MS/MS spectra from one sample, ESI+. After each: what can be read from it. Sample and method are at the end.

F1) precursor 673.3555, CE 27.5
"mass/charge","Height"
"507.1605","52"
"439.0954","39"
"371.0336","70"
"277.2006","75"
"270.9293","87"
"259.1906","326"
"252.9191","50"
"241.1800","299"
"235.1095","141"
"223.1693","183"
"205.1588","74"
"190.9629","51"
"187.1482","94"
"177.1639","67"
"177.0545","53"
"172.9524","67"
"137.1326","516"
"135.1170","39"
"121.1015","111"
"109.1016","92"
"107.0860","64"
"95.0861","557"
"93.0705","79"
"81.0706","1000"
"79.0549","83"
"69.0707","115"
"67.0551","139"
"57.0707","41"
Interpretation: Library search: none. Candidate ion formulas, none certain: C35H54NaO11+ (81% of fragment height). Small ions: 137.1326 C10H17+, 121.1015 C9H13+, 109.1016 C8H13+, 107.0860 C8H11+, 95.0861 C7H11+, 93.0705 C7H9+, 81.0706 C6H9+, 79.0549 C6H7+.

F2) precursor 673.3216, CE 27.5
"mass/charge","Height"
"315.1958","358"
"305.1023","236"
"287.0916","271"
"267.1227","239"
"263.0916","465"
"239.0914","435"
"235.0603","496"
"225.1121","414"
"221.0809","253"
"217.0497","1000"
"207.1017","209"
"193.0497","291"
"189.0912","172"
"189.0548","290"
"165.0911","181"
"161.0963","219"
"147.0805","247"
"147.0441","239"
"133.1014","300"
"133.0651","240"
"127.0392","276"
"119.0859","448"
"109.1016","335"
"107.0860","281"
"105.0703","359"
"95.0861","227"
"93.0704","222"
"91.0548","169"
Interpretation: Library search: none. Candidate ion formulas, none certain: C36H49O12+ (100% of fragment height). If right, neutral C36H48O12, [M+H]+. Under C36H49O12+: peaks explained: 315.1958 C20H27O3+, 305.1023 C16H17O6+, 287.0916 C16H15O5+, 267.1227 C14H19O5+, 263.0916 C14H15O5+, 239.0914 C12H15O5+, 235.0603 C12H11O5+, 225.1121 C12H17O4+, 221.0809 C12H13O4+, 217.0497 C12H9O4+, 207.1017 C12H15O3+, 193.0497 C10H9O4+, 189.0912 C12H13O2+, 189.0548 C11H9O3+, 165.0911 C10H13O2+, 161.0963 C11H13O+, 147.0805 C10H11O+, 147.0441 C9H7O2+, 133.1014 C10H13+, 133.0651 C9H9O+, 127.0392 C6H7O3+, 119.0859 C9H11+, 109.1016 C8H13+, 107.0860 C8H11+, 105.0703 C8H9+, 95.0861 C7H11+, 93.0704 C7H9+, 91.0548 C7H7+.

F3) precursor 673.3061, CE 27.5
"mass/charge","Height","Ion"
"317.2112","1000","C20H29O3+"
"299.2007","286","C20H27O2+"
"171.1170","46","C13H15+"
"163.0602","188","C6H11O5+"
"159.1170","83","C12H15+"
"159.0288","82","C6H7O5+"
"147.1169","60","C11H15+"
"145.1013","93","C11H13+"
"145.0496","379","C6H9O4+"
"141.0183","398","C6H5O4+"
"133.1013","134","C10H13+"
"131.0858","52","C10H11+"
"127.0392","193","C6H7O3+"
"121.1015","61","C9H13+"
"119.0858","350","C9H11+"
"109.1015","66","C8H13+"
"109.0288","57","C6H5O2+"
"107.0860","108","C8H11+"
"105.0702","114","C8H9+"
"97.0289","159","C5H5O2+"
"95.0861","144","C7H11+"
"95.0133","115","C5H3O2+"
"93.0704","97","C7H9+"
"91.0547","81","C7H7+"
"85.0291","626","C4H5O2+"
"81.0706","66","C6H9+"
"69.0343","67","C4H5O+"
"67.0551","53","C5H7+"
Interpretation: Tentative composition C32H49O15+.

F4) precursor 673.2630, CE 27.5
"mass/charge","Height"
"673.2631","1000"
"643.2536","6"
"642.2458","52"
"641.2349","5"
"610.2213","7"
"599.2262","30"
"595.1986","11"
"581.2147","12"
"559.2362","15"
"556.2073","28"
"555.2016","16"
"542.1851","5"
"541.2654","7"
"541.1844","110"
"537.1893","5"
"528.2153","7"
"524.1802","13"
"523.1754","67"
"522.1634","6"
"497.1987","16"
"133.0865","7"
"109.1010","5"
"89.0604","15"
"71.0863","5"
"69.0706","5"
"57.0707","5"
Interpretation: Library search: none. Formula: undetermined. Small ions: 133.0865 C6H13O3+, 89.0604 C4H9O2+.

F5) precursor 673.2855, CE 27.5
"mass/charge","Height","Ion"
"475.2325","130","C26H35O8+"
"457.2226","170","C26H33O7+"
"351.1443","102","C18H23O7+"
"349.2007","133","C20H29O5+"
"331.1904","123","C20H27O4+"
"225.1122","391","C12H17O4+"
"207.1017","209","C12H15O3+"
"189.0911","135","C12H13O2+"
"179.1068","148","C11H15O2+"
"165.0912","191","C10H13O2+"
"163.0392","94","C9H7O3+"
"161.0961","171","C11H13O+"
"147.0803","118","C10H11O+"
"145.0497","73","C6H9O4+"
"133.1013","249","C10H13+"
"127.0392","613","C6H7O3+"
"125.0963","683","C8H13O+"
"123.0807","101","C8H11O+"
"121.1014","118","C9H13+"
"119.0859","296","C9H11+"
"109.0288","1000","C6H5O2+"
"107.0860","127","C8H11+"
"105.0703","117","C8H9+"
"97.0289","177","C5H5O2+"
"93.0705","100","C7H9+"
"91.0548","81","C7H7+"
"81.0706","96","C6H9+"
"81.0342","171","C5H5O+"
Interpretation: Tentative composition C35H45O13+.

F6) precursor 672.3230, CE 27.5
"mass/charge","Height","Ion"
"329.1958","294","C17H29O6+"
"311.1855","754","C17H27O5+"
"293.1749","339","C17H25O4+"
"281.1752","172","C16H25O4+"
"275.1643","186","C17H23O3+"
"263.1644","107","C16H23O3+"
"257.1540","99","C17H21O2+"
"213.1485","61","C12H21O3+"
"179.1435","73","C12H19O+"
"161.1327","95","C12H17+"
"147.0442","108","C9H7O2+"
"133.1014","98","C10H13+"
"131.0857","75","C10H11+"
"119.0859","157","C9H11+"
"117.0701","62","C9H9+"
"115.0393","119","C5H7O3+"
"109.1016","64","C8H13+"
"107.0860","80","C8H11+"
"105.0704","146","C8H9+"
"97.0653","95","C6H9O+"
"97.0290","1000","C5H5O2+"
"95.0862","247","C7H11+"
"93.0705","150","C7H9+"
"91.0549","172","C7H7+"
"81.0706","251","C6H9+"
"79.0550","127","C6H7+"
"69.0343","84","C4H5O+"
"67.0551","154","C5H7+"
Interpretation: Tentative composition C32H50NO14+.

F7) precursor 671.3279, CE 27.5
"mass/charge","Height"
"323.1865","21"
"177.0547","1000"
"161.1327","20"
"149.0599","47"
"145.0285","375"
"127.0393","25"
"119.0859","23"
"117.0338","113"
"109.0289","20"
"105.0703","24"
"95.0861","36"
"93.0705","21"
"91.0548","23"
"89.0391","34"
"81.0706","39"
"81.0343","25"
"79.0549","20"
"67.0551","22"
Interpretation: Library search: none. Candidate ion formulas, none certain: C33H51O14+ (87% of fragment height). If right, neutral C33H50O14, [M+H]+. Under C33H51O14+: peaks explained: 177.0547 C10H9O3+, 149.0599 C9H9O2+, 145.0285 C9H5O2+, 117.0338 C8H5O+.

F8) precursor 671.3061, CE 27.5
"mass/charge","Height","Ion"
"263.0915","229","C14H15O5+"
"239.0911","205","C12H15O5+"
"235.0600","208","C12H11O5+"
"225.1122","510","C12H17O4+"
"217.0500","334","C12H9O4+"
"207.1021","308","C12H15O3+"
"197.0964","288","C14H13O+"
"194.0530","408",""
"193.0497","780","C10H9O4+"
"189.0909","190","C12H13O2+"
"179.1068","199","C11H15O2+"
"179.0708","193","C10H11O3+"
"179.0342","223","C9H7O4+"
"169.1018","183","C13H13+"
"165.0908","218","C10H13O2+"
"161.0967","228","C11H13O+"
"147.0804","251","C10H11O+"
"147.0441","187","C9H7O2+"
"139.0390","225","C7H7O3+"
"133.1013","313","C10H13+"
"127.0393","504","C6H7O3+"
"119.0858","524","C9H11+"
"109.0288","319","C6H5O2+"
"107.0860","452","C8H11+"
"105.0703","1000","C8H9+"
"97.0290","359","C5H5O2+"
"93.0705","223","C7H9+"
"91.0547","241","C7H7+"
Interpretation: Tentative composition C36H47O12+.

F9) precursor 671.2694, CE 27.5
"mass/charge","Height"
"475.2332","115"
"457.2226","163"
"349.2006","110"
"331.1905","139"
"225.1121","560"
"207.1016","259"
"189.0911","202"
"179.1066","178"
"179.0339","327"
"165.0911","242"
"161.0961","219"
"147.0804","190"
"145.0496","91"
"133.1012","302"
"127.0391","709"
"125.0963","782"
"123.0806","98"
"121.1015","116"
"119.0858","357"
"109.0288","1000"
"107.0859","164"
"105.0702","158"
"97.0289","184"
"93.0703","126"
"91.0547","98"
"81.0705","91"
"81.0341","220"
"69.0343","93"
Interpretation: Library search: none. Candidate ion formulas, none certain: C35H43O13+ (100% of fragment height). If right, neutral C35H42O13, [M+H]+. Under C35H43O13+: peaks explained: 475.2332 C26H35O8+, 457.2226 C26H33O7+, 349.2006 C20H29O5+, 331.1905 C20H27O4+, 225.1121 C12H17O4+, 207.1016 C12H15O3+, 189.0911 C12H13O2+, 179.1066 C11H15O2+, 179.0339 C9H7O4+, 165.0911 C10H13O2+, 161.0961 C11H13O+, 147.0804 C10H11O+, 145.0496 C6H9O4+, 133.1012 C10H13+, 127.0391 C6H7O3+, 125.0963 C8H13O+, 123.0806 C8H11O+, 121.1015 C9H13+, 119.0858 C9H11+, 109.0288 C6H5O2+, 107.0859 C8H11+, 105.0702 C8H9+, 97.0289 C5H5O2+, 93.0703 C7H9+, 91.0547 C7H7+, 81.0705 C6H9+, 81.0341 C5H5O+, 69.0343 C4H5O+.

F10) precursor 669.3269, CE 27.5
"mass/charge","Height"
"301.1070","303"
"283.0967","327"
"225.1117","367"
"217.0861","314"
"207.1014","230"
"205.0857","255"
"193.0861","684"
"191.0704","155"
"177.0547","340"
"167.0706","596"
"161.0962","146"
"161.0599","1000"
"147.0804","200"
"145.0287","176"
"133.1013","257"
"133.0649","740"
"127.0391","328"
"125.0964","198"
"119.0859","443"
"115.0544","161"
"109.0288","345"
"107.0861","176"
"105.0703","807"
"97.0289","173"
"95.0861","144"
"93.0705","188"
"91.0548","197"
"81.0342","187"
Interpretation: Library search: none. Candidate ion formulas, none certain: C37H49O11+ (95% of fragment height). If right, neutral C37H48O11, [M+H]+. Under C37H49O11+: peaks explained: 301.1070 C17H17O5+, 283.0967 C17H15O4+, 225.1117 C12H17O4+, 217.0861 C13H13O3+, 207.1014 C12H15O3+, 205.0857 C12H13O3+, 193.0861 C11H13O3+, 191.0704 C11H11O3+, 177.0547 C10H9O3+, 167.0706 C9H11O3+, 161.0962 C11H13O+, 161.0599 C10H9O2+, 147.0804 C10H11O+, 145.0287 C9H5O2+, 133.1013 C10H13+, 133.0649 C9H9O+, 127.0391 C6H7O3+, 125.0964 C8H13O+, 119.0859 C9H11+, 115.0544 C9H7+, 109.0288 C6H5O2+, 107.0861 C8H11+, 105.0703 C8H9+, 97.0289 C5H5O2+, 95.0861 C7H11+, 93.0705 C7H9+, 91.0548 C7H7+, 81.0342 C5H5O+.

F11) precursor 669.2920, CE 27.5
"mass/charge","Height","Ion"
"669.2919","1000","C37H41N4O8+ precursor"
"609.2706","174","C35H37N4O6+ (loss of C2H4O2)"
"581.2767","20","C34H37N4O5+ (loss of C3H4O3)"
"580.2703","15","C36H38NO6+ (loss of CH3N3O2)"
"567.2313","13",""
"549.2504","50",""
"535.2336","18",""
"523.2318","40","C28H33N3O7+•"
"522.2244","39","C28H32N3O7+"
"521.2609","73",""
"520.2476","14",""
"509.2150","15",""
"495.2415","13",""
"493.2223","23","C29H33O7+"
"464.2229","13","C31H30NO3+"
"463.2117","32","C28H31O6+"
"462.2044","17","C26H28N3O5+"
"449.1957","63",""
"435.2195","60","C28H27N4O+"
"434.2144","45",""
"433.2038","125","C28H25N4O+"
"421.2045","31",""
"420.1904","15",""
"419.1830","32","C21H27N2O7+"
"418.1721","15",""
"407.2271","38",""
"405.1656","18","C20H25N2O7+"
"69.9986","16",""
Interpretation: Tentative composition C37H41N4O8+.

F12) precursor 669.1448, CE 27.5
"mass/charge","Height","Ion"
"477.0813","38",""
"317.0645","32",""
"316.0573","184","C16H12O7+•"
"315.0496","449","C16H11O7+"
"288.0581","27",""
"287.0548","955","C15H11O6+"
"272.0314","77",""
"255.0286","44",""
"244.0366","70",""
"243.0289","34",""
"191.0340","22",""
"163.0389","1000","C9H7O3+"
"145.0284","83","C9H5O2+"
"135.0441","115","C8H7O2+"
"117.0337","42","C8H5O+"
"89.0391","33",""
Interpretation: Tentative composition C32H29O16+.

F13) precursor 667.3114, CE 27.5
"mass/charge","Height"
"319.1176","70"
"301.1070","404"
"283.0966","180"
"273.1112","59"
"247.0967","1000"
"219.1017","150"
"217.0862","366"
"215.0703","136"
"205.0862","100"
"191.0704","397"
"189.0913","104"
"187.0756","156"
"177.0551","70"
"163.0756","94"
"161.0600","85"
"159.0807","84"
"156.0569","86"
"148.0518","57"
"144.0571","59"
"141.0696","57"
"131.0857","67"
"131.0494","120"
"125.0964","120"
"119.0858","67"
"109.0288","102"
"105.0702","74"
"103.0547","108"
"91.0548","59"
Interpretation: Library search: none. Candidate ion formulas, none certain: C37H47O11+ (100% of fragment height). If right, neutral C37H46O11, [M+H]+. Under C37H47O11+: peaks explained: 319.1176 C17H19O6+, 301.1070 C17H17O5+, 283.0966 C17H15O4+, 247.0967 C14H15O4+, 219.1017 C13H15O3+, 217.0862 C13H13O3+, 215.0703 C13H11O3+, 205.0862 C12H13O3+, 191.0704 C11H11O3+, 189.0913 C12H13O2+, 187.0756 C12H11O2+, 177.0551 C10H9O3+, 163.0756 C10H11O2+, 161.0600 C10H9O2+, 159.0807 C11H11O+, 141.0696 C11H9+, 131.0857 C10H11+, 131.0494 C9H7O+, 125.0964 C8H13O+, 119.0858 C9H11+, 109.0288 C6H5O2+, 105.0702 C8H9+, 103.0547 C8H7+, 91.0548 C7H7+.

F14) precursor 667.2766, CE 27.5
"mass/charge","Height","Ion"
"667.2762","1000","C37H39N4O8+ precursor"
"649.2654","64","C37H37N4O7+ (loss of H2O)"
"639.2808","63","C36H39N4O7+ (loss of CO)"
"635.2506","317","C36H35N4O7+ (loss of CH4O)"
"607.2557","361","C35H35N4O6+ (loss of C2H4O2)"
"580.2688","661",""
"579.2608","129","C34H35N4O5+ (loss of C3H4O3)"
"575.2314","60","C34H31N4O5+ (loss of C3H8O3)"
"565.2457","181","C33H33N4O5+"
"551.2630","77",""
"547.2358","75",""
"537.2512","47",""
"533.2199","35",""
"521.2544","99",""
"516.2189","38","C34H30NO4+"
"501.1916","69",""
"493.2218","266",""
"465.2293","79",""
"463.2152","37",""
"461.1940","34","C23H29N2O8+"
"449.1984","56",""
"447.2199","51","C29H27N4O+"
"445.2013","36","C28H29O5+"
"433.2032","48",""
"419.2238","56",""
"405.2070","90",""
"403.1904","34","C26H27O4+"
"391.1925","57",""
Interpretation: Ion C37H39N4O8+, likely [M+H]+ of C37H38N4O8; structure open. Likely class: Tetrapyrroles and derivatives.

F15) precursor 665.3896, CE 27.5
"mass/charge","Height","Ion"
"471.3476","463","C30H47O4+"
"453.3365","657","C30H45O3+"
"435.3254","536","C30H43O2+"
"407.3312","468","C29H43O+"
"285.2211","401","C20H29O+"
"257.2262","558","C19H29+"
"203.1794","351","C15H23+"
"201.1639","1000","C15H21+"
"189.1639","661","C14H21+"
"187.1482","755","C14H19+"
"175.1483","424","C13H19+"
"173.1327","494","C13H17+"
"161.1325","460","C12H17+"
"159.1170","636","C12H15+"
"147.1169","395","C11H15+"
"145.1012","692","C11H13+"
"133.1013","647","C10H13+"
"131.0857","331","C10H11+"
"121.1015","536","C9H13+"
"119.0859","991","C9H11+"
"109.1016","553","C8H13+"
"107.0859","718","C8H11+"
"105.0703","501","C8H9+"
"97.0289","309","C5H5O2+"
"95.0861","763","C7H11+"
"93.0705","430","C7H9+"
"81.0705","447","C6H9+"
"67.0550","327","C5H7+"
Interpretation: Tentatively CC1(C)CCC2(C(=O)O)CCC3(C)C(=CCC4C5(C)CC(O)C(OC6OC(C(=O)O)C(O)C(O)C6O)C(C)(CO)C5CCC43C)C2C1 or a related isomer (C36H56O11, [M+H]+).

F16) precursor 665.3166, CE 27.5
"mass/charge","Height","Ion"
"471.3470","203","C30H47O4+"
"453.3361","296","C30H45O3+"
"435.3260","186","C30H43O2+"
"407.3300","184",""
"301.2161","1000","C20H29O2+"
"231.0496","158","C9H11O7+"
"201.1638","317","C15H21+"
"189.1637","184","C14H21+"
"187.1481","229","C14H19+"
"161.1325","179","C12H17+"
"159.1168","239","C12H15+"
"147.1167","164","C11H15+"
"145.1011","263","C11H13+"
"135.1168","206","C10H15+"
"133.1012","277","C10H13+"
"127.0391","384","C6H7O3+"
"121.1013","318","C9H13+"
"119.0857","409","C9H11+"
"109.1015","287","C8H13+"
"109.0287","178","C6H5O2+"
"107.0859","406","C8H11+"
"105.0702","272","C8H9+"
"105.0186","284","C3H5O4+"
"97.0288","232","C5H5O2+"
"95.0860","752","C7H11+"
"93.0704","294","C7H9+"
"85.0290","319","C4H5O2+"
"81.0705","217","C6H9+"
Interpretation: Tentative composition C34H49O13+.

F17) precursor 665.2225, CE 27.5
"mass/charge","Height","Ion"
"325.1429","34",""
"325.0910","22",""
"323.1276","80","C20H19O4+"
"311.1274","22",""
"307.0808","39",""
"291.1012","52","C19H15O3+"
"259.0753","23",""
"231.0806","39",""
"203.0854","30",""
"199.0752","45","C13H11O2+"
"181.0495","23",""
"175.0754","273","C11H11O2+"
"163.0751","89","C10H11O2+"
"163.0390","1000","C9H7O3+"
"161.0597","37",""
"147.0804","27",""
"145.0284","124","C9H5O2+"
"137.0597","302","C8H9O2+"
"135.0441","173","C8H7O2+"
"131.0493","42","C9H7O+"
"122.0364","25",""
"119.0858","21",""
"117.0338","75","C8H5O+"
"107.0494","26",""
"103.0547","21",""
"91.0547","20",""
"89.0391","61","C7H5+"
"81.0341","30",""
Interpretation: Tentative composition C35H37O13+.

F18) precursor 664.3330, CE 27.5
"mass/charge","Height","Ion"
"493.2442","189","C26H37O9+"
"475.2332","538","C26H35O8+"
"457.2223","502","C26H33O7+"
"391.2121","138","C22H31O6+"
"351.1440","122","C18H23O7+"
"349.2009","263","C20H29O5+"
"331.1904","131","C20H27O4+"
"225.1123","354","C12H17O4+"
"207.1016","231","C12H15O3+"
"189.0911","169","C12H13O2+"
"179.1070","120","C11H15O2+"
"165.0913","192","C10H13O2+"
"161.0963","188","C11H13O+"
"147.0806","145","C10H11O+"
"137.0597","98","C8H9O2+"
"133.1013","242","C10H13+"
"127.0393","749","C6H7O3+"
"125.0963","631","C8H13O+"
"123.0806","108","C8H11O+"
"121.1014","115","C9H13+"
"119.0859","288","C9H11+"
"109.0288","1000","C6H5O2+"
"107.0860","156","C8H11+"
"105.0704","118","C8H9+"
"97.0290","186","C5H5O2+"
"93.0706","106","C7H9+"
"91.0548","110","C7H7+"
"81.0342","184","C5H5O+"
Interpretation: Tentative composition C34H50NO12+.

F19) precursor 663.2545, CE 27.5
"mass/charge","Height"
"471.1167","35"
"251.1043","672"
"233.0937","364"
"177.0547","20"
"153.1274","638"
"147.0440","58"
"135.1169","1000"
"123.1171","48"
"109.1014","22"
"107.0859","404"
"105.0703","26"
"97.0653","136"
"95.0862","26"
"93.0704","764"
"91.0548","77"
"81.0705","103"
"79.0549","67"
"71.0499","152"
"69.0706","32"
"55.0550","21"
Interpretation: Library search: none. Candidate ion formulas, none certain: C38H40NaO9+ (98% of fragment height). Small ions: 153.1274 C10H17O+, 135.1169 C10H15+, 107.0859 C8H11+, 97.0653 C6H9O+, 93.0704 C7H9+, 91.0548 C7H7+, 81.0705 C6H9+, 79.0549 C6H7+, 71.0499 C4H7O+.

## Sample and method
Organism listed for the study: Solidago canadensis
Mass spectrometer: Q Exactive
Project: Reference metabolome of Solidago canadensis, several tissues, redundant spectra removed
